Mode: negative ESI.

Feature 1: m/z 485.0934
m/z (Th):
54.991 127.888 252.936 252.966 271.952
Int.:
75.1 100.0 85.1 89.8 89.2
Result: Reads as inorganic or metal-containing ion. Confidence 0.65. Elutes at 0.6 min. Collision energy 30.

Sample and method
Organism or sample type: Mus musculus
Mass spectrometer: Thermo Q Exactive Orbitrap
Preparation in this study: 20 mg kidney homogenized in cold methanol with 2-chlorophenylalanine, filtered; HSS T3 reversed-phase UPLC, Q Exactive Orbitrap, positive and negative modes.
Method: negative mode
Time: day 21 after surgery
Strain: C57BL/6
Treatment: sham surgery
Material: kidney
Project: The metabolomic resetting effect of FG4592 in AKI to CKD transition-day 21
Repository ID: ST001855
